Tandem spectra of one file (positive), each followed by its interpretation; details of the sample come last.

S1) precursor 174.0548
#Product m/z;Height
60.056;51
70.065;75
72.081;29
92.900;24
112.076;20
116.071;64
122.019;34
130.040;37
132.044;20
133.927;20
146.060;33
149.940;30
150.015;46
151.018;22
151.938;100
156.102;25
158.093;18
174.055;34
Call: Tentative composition C10H8NO2+. Some main peaks are unassigned, so the spectrum may be mixed. RT 0.5 min.

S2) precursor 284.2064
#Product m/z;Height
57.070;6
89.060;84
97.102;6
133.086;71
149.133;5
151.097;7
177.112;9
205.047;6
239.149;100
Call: Tentatively 3,6,9,12,15-Pentaoxaheptadecan-1-ol, CCOCCOCCOCCOCCOCCO (C12H26O6, [M+NH4]+). Likely class: Organooxygen compounds. (p = 0.54). RT 0.7 min.
Candidates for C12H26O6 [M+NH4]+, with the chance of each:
- 3,6,9,12,15-Pentaoxaheptadecan-1-ol, CCOCCOCCOCCOCCOCCO: 0.54
- not listed: 0.46
Annotated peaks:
- 239.149 C10H23O6+
- 151.097 C6H15O4+
- 149.133 C11H17+
- 133.086 C6H13O3+
- 89.060 C4H9O2+
- 57.070 C4H9+

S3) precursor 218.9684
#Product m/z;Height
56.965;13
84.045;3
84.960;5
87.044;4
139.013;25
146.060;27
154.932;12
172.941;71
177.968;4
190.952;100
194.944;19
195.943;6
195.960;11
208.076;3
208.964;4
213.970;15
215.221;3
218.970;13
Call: Likely inorganic or metal-containing ion. (p = 0.80). RT 0.8 min.

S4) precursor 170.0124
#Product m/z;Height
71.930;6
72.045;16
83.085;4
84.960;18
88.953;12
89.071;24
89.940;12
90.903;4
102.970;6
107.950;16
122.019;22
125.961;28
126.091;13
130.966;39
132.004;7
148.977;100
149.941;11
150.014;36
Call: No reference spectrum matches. No confident formula. Small ions: 72.045 C3H6NO+. RT 1.4 min.

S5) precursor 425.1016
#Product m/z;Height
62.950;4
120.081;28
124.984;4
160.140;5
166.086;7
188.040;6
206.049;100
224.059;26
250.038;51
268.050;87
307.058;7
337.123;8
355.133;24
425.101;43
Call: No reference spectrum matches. Ranked ion formulas (unconfirmed): C18H21N2O8S+ (76% of fragment height). Small ions: 120.081 C8H10N+. Commonly read as 120.081 (phenylalanine immonium), though other structures fit. RT 2.1 min.

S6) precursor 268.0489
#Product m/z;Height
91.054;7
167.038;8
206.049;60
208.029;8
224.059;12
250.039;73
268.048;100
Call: Tentative composition C5H16N3NaO4PS+. (p = 0.52). RT 2.1 min.
Annotated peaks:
- 268.048 precursor
- 250.039 C5H14N3NaO3PS+

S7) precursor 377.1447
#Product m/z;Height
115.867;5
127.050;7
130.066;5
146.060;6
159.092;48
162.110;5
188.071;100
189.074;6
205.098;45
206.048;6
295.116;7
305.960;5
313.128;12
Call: Likely NC(CC(=O)O)C(=O)NCC(=O)NC(Cc1c[nH]c2ccccc12)C(=O)O or a close isomer (C17H20N4O6, [M+H]+). (p = 0.73). RT 2.1 min.
Candidates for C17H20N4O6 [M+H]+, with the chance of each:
- NC(CC(=O)O)C(=O)NCC(=O)NC(Cc1c[nH]c2ccccc12)C(=O)O: 0.73
- NCC(=O)NC(CC(=O)O)C(=O)NC(Cc1c[nH]c2ccccc12)C(=O)O: 0.04
- not listed: 0.23
Annotated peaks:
- 313.128 C16H17N4O3+
- 205.098 C11H13N2O2+
- 188.071 C11H10NO2+
- 159.092 C10H11N2+
- 146.060 C9H8NO+
- 130.066 C9H8N+
- 127.050 C5H7N2O2+

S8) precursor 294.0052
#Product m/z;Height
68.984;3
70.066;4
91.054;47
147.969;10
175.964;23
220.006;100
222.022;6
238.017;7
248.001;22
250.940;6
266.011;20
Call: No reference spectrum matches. Ranked ion formulas (unconfirmed): C12H8NO6S+ (84% of fragment height). Top candidate: [M+H]+ of C12H7NO6S. Under C12H8NO6S+: fragment formulas: 266.011 C11H8NO5S+, 248.001 C11H6NO4S+, 238.017 C10H8NO4S+, 222.022 C10H8NO3S+, 220.006 C10H6NO3S+, 175.964 C4H2NO5S+, 147.969 C3H2NO4S+. Precursor loses CO to 266.011, CH2O2 to 248.001, C2H2O3 to 220.006. RT 2.1 min.

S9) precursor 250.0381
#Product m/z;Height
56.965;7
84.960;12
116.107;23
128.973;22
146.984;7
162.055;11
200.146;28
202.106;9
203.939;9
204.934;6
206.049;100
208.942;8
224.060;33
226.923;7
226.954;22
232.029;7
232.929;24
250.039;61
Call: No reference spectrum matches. No confident formula. Precursor loses CO2 to 206.049. RT 2.1 min.

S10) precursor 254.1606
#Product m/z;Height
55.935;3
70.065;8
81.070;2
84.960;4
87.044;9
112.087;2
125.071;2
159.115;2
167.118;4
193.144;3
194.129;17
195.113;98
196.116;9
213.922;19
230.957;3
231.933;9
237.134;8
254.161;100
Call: [M+H]+ of C11H19N5O2; a weak lead is Verpacamide A, NC(N)=NCCCC1NC(=O)C2CCCN2C1=O or something close to it. (p = 0.58). RT 2.2 min.
Candidates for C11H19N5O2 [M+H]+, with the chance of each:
- Verpacamide A, NC(N)=NCCCC1NC(=O)C2CCCN2C1=O: 0.58
- not listed: 0.42
Annotated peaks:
- 254.161 precursor
- 237.134 C11H17N4O2+
- 195.113 C10H15N2O2+
- 194.129 C10H16N3O+
- 167.118 C9H15N2O+
- 87.044 C4H7O2+
- 70.065 C4H8N+

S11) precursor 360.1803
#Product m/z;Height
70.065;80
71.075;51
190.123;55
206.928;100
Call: Tentative composition C20H26NO5+. Some main peaks are unassigned, so the spectrum may be mixed. RT 2.6 min.

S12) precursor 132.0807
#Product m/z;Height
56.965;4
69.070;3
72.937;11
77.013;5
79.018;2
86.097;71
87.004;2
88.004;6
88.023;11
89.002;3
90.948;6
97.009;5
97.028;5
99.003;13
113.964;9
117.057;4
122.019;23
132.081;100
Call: Tentative composition C9H10N+. A better scan would help confirm this. Some main peaks are unassigned, so the spectrum may be mixed. RT 2.7 min.

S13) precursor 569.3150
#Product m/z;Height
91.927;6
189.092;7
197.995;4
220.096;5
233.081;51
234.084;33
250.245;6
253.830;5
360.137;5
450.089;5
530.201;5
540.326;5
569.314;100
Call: Composition C24H50NaO13+; not identified further. This ion alone may not settle the call. RT 3.0 min.

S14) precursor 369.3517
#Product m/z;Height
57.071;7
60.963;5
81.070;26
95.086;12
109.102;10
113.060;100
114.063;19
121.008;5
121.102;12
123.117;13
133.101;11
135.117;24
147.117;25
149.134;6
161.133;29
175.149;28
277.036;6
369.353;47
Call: Tentative composition C27H45+. (p = 0.77). RT 3.3 min.
Annotated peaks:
- 369.353 precursor
- 175.149 C13H19+
- 161.133 C12H17+
- 147.117 C11H15+
- 135.117 C10H15+
- 133.101 C10H13+
- 123.117 C9H15+
- 121.102 C9H13+
- 109.102 C8H13+
- 95.086 C7H11+
- 81.070 C6H9+
- 57.071 C4H9+

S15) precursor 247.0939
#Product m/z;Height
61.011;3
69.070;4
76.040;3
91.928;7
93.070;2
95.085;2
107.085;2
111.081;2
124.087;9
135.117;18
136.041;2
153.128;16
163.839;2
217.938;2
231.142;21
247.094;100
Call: Composition C12H16NaO4+; not identified further. This ion alone may not settle the call. RT 4.1 min.
